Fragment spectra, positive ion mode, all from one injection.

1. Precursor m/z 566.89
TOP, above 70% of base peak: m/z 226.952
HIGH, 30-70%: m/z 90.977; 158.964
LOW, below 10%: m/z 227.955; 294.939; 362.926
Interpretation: Likely inorganic or metal-containing ion. Estimated probability 0.80. It comes off at 745 s.

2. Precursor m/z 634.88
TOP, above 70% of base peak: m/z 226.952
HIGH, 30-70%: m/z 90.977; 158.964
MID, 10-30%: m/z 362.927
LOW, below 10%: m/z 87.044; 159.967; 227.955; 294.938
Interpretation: Likely inorganic or metal-containing ion. Estimated probability 0.80. It comes off at 743 s.

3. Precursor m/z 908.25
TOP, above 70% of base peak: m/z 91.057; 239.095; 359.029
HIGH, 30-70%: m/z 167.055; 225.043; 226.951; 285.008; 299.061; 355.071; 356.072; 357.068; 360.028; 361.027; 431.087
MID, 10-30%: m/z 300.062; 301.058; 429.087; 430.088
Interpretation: Likely siloxane background ion. This scan alone may not settle the call. Estimated probability 0.93. It comes off at 741 s.

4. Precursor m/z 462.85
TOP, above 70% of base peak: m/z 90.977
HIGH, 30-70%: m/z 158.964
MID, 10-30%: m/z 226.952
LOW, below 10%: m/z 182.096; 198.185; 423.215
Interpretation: Probably not a sample metabolite as such: salt cluster ion, C4H8O10Cl2Na6K+. Estimated probability 0.87. It comes off at 742 s.

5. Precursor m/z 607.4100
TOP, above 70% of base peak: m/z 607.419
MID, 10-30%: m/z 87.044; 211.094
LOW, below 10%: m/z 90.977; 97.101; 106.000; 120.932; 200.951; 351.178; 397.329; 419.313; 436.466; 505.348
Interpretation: Low-mass fragments fit 97.101 C7H13+, 87.044 C4H7O2+. It comes off at 739 s.

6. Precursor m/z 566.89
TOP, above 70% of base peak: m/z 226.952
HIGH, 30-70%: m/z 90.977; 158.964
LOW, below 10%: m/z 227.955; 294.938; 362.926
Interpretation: Likely inorganic or metal-containing ion. Estimated probability 0.80. It comes off at 739 s.

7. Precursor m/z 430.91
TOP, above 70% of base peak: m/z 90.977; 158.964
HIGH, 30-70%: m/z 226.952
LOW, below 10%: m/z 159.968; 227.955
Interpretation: Likely inorganic or metal-containing ion. Estimated probability 0.80. It comes off at 743 s.

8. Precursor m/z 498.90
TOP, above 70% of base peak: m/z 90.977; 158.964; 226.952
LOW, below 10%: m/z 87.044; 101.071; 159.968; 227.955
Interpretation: Probably not a sample metabolite as such: salt cluster ion, C7H3O10F6Na6+. Estimated probability 0.96. It comes off at 738 s.

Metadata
Source given for the study: environmental samples
MS platform: Q Exactive
Study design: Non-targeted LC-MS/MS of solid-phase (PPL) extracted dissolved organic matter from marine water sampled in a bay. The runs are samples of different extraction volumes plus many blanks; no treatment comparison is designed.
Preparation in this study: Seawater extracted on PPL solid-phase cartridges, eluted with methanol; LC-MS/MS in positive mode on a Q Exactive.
Material: seawater dissolved organic matter
Extract: PPL solid-phase extraction
Method: positive mode
Study: Marine DOM Hawaii K-Bay Survey
